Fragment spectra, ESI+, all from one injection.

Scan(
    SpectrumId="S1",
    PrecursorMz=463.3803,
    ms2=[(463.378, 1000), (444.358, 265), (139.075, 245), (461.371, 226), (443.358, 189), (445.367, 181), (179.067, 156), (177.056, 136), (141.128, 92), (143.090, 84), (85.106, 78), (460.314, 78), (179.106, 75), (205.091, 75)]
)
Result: Best ion formula, uncertain: C29H51O4+. tR 12.1 min.

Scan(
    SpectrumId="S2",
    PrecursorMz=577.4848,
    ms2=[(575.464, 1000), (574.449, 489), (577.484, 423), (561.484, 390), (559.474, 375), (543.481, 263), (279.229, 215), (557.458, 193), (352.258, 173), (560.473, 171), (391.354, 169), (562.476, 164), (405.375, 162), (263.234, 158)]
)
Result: Best ion formula, uncertain: C36H65O5+. tR 12.0 min.

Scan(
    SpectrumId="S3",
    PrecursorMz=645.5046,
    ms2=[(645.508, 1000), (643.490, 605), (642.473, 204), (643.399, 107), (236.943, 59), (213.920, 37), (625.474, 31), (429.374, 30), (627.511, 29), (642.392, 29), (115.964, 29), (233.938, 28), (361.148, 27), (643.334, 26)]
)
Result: Best ion formula, uncertain: C38H70NaO6+. This scan alone may not settle the call. tR 12.0 min.

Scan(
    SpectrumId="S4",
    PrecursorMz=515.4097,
    ms2=[(319.263, 1000, "C21H35O2+"), (459.350, 412, "C29H47O4+ (C4H8 lost)"), (515.408, 289, "precursor"), (279.232, 275, "C18H31O2+"), (153.090, 234, "C9H13O2+"), (320.266, 190), (513.384, 145), (460.345, 123), (235.170, 118, "C15H23O2+"), (321.272, 109), (335.219, 105, "C20H31O4+"), (441.333, 94, "C29H45O3+ (C4H10O lost)"), (83.086, 91, "C6H11+"), (207.182, 90)]
)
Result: Best ion formula, uncertain: C33H55O4+. This scan alone may not settle the call. (p = 0.84). tR 12.1 min.

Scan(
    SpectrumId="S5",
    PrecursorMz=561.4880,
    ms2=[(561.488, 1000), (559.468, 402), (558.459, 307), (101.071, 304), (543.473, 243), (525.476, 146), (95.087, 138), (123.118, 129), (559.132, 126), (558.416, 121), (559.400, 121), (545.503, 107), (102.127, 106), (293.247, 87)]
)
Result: Best ion formula, uncertain: C36H65O4+. tR 12.0 min.

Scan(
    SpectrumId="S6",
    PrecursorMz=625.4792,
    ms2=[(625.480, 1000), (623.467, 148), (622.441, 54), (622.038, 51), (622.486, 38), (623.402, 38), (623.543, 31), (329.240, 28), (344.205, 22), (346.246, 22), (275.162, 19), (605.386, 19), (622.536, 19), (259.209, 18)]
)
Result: Best ion formula, uncertain: C40H65O5+. This scan alone may not settle the call. tR 12.1 min.

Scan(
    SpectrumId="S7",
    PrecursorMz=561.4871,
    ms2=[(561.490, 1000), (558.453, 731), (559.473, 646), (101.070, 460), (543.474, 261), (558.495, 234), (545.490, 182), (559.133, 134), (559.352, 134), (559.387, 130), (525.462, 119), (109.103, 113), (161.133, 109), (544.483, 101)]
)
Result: Best ion formula, uncertain: C36H65O4+. This scan alone may not settle the call. tR 12.0 min.

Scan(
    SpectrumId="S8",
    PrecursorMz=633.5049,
    ms2=[(631.487, 1000), (633.505, 963, "precursor"), (630.490, 628), (523.454, 412), (541.466, 412), (615.498, 361, "C34H67N2O7+ (H2O lost)"), (95.088, 237), (542.433, 212), (101.071, 197, "C4H9N2O+"), (495.442, 182, "C31H59O4+"), (419.342, 179, "C23H47O6+"), (524.443, 179), (613.543, 179), (271.245, 172, "C20H31+")]
)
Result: Best ion formula, uncertain: C34H69N2O8+. This scan alone may not settle the call. (p = 0.68). tR 12.0 min.
Structure candidates for C34H68N2O8 [M+H]+, most likely first: rhizochalin, CC(N)C(O)CCCCCCCC(=O)CCCCCCCCCCCCCCC(OC1OC(CO)C(O)C(O)C1O)C(C)N 0.24; other 0.76

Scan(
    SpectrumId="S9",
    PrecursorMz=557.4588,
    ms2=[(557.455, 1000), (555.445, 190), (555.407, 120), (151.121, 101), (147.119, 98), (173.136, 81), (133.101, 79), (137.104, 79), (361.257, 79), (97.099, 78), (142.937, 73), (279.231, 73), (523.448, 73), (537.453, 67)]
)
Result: Best ion formula, uncertain: C36H61O4+. This scan alone may not settle the call. tR 12.1 min.

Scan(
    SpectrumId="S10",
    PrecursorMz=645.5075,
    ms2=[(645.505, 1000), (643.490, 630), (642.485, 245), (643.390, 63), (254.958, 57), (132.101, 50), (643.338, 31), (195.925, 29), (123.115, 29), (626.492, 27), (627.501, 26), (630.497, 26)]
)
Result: Best ion formula, uncertain: C40H69O6+. This scan alone may not settle the call. tR 12.0 min.

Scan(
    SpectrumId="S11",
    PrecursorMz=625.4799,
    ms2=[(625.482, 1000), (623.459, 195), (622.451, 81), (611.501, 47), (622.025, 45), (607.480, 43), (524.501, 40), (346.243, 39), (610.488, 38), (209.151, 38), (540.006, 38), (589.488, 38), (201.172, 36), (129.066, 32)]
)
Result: Best ion formula, uncertain: C40H65O5+. This scan alone may not settle the call. tR 12.1 min.

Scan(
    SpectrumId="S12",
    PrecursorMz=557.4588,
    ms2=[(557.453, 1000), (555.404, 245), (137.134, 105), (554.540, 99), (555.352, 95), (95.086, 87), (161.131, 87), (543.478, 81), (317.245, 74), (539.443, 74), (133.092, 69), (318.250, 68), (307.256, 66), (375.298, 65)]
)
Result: Best ion formula, uncertain: C36H61O4+. This scan alone may not settle the call. tR 12.0 min.

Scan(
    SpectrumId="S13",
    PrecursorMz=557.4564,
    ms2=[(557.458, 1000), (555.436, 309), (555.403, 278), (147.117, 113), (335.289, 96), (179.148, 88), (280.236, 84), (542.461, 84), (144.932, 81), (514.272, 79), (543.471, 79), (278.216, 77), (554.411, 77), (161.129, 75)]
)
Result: Best ion formula, uncertain: C36H61O4+. This scan alone may not settle the call. tR 12.0 min.

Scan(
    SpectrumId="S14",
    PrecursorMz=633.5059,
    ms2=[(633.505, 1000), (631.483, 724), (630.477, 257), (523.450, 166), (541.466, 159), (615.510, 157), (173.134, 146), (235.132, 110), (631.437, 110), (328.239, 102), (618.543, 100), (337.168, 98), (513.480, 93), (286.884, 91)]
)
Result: Best ion formula, uncertain: C34H69N2O8+. This scan alone may not settle the call. tR 12.1 min.

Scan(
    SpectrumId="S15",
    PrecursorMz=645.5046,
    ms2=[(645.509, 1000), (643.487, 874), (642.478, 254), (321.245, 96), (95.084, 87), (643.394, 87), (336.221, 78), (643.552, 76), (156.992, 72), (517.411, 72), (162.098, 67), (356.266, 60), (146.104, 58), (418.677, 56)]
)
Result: Best ion formula, uncertain: C40H69O6+. This scan alone may not settle the call. tR 12.1 min.

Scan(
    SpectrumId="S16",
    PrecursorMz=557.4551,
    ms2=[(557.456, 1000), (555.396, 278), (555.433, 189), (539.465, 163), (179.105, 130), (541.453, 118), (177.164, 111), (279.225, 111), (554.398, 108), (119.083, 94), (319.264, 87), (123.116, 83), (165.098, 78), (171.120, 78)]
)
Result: Best ion formula, uncertain: C36H61O4+. This scan alone may not settle the call. tR 12.0 min.

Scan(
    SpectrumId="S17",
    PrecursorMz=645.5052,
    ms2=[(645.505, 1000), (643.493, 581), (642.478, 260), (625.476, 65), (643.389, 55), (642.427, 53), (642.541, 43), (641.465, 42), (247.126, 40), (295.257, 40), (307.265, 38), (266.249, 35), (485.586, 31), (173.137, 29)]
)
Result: Best ion formula, uncertain: C40H69O6+. This scan alone may not settle the call. tR 12.1 min.

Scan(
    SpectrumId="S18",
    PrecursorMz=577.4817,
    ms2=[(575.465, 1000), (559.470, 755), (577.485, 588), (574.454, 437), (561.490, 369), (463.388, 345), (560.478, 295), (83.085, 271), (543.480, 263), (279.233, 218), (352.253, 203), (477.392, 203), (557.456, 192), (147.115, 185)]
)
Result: Best ion formula, uncertain: C36H65O5+. This scan alone may not settle the call. tR 12.0 min.

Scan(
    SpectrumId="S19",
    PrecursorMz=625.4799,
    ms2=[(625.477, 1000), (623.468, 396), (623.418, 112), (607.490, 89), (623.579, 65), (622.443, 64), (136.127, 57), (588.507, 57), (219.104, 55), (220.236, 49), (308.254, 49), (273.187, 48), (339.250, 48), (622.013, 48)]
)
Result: Best ion formula, uncertain: C40H65O5+. This scan alone may not settle the call. tR 12.0 min.

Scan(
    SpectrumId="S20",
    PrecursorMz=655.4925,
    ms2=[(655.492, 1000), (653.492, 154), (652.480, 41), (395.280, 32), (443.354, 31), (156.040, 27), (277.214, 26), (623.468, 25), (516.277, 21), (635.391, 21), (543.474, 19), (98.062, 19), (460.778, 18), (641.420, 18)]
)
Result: Best ion formula, uncertain: C34H68N2NaO8+. This ion alone may not settle the call. tR 12.0 min.

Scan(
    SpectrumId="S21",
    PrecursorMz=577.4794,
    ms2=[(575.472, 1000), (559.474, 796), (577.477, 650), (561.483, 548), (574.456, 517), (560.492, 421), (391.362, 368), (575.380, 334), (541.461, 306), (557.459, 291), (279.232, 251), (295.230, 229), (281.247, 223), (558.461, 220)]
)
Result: Best ion formula, uncertain: C36H65O5+. This scan alone may not settle the call. tR 12.1 min.

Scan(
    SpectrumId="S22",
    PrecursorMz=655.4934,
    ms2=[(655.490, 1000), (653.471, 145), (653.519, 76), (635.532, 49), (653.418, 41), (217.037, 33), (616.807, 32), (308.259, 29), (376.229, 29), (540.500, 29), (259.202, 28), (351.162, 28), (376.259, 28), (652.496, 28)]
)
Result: Best ion formula, uncertain: C34H68N2NaO8+. This ion alone may not settle the call. tR 12.0 min.

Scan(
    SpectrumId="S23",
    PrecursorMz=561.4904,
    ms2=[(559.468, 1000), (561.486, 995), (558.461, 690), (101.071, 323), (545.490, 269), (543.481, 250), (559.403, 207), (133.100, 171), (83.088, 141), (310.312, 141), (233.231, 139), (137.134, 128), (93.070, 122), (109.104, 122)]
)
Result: Best ion formula, uncertain: C36H65O4+. tR 12.0 min.

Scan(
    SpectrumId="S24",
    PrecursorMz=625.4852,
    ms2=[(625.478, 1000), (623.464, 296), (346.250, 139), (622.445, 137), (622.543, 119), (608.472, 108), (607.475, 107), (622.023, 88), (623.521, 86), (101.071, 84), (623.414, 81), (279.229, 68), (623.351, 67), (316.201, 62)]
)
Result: Best ion formula, uncertain: C40H65O5+. This scan alone may not settle the call. tR 12.0 min.

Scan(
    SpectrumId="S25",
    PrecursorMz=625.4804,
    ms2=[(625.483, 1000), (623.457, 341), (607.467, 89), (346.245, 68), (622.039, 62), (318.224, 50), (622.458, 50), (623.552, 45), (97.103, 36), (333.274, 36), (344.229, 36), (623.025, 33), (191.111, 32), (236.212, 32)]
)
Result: Best ion formula, uncertain: C40H65O5+. This scan alone may not settle the call. tR 12.0 min.

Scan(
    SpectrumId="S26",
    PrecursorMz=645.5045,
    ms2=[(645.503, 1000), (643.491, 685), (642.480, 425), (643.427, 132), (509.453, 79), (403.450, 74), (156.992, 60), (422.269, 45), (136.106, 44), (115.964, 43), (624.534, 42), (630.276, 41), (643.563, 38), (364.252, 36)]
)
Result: Best ion formula, uncertain: C40H69O6+. This scan alone may not settle the call. tR 12.1 min.

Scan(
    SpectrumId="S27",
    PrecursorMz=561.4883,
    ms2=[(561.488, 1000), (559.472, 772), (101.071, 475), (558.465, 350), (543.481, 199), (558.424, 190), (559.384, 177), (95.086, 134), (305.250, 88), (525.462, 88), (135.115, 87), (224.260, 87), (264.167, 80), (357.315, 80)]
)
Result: Best ion formula, uncertain: C36H65O4+. tR 12.0 min.

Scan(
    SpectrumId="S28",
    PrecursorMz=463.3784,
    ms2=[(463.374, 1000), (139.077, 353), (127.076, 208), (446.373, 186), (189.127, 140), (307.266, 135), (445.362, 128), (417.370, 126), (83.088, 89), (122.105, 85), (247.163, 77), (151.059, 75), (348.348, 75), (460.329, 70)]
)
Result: Best ion formula, uncertain: C29H51O4+. tR 12.1 min.

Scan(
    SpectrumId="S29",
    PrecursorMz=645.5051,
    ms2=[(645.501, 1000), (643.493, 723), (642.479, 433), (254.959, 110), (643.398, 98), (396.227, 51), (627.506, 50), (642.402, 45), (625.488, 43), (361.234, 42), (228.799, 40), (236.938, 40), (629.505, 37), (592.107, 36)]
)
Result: Ranked ion formulas (unconfirmed): C35H69N2O8+ (score 0.08, explains 50%). tR 12.1 min.

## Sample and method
Sample origin: Mus musculus
Mass spectrometer: maXis
Preparation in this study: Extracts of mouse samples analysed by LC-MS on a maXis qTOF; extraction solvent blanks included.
Genotype: Cd8a knockout
Model: STAM
Dataset: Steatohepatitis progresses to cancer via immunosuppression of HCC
Tags: HCC, NAFLD, NASH
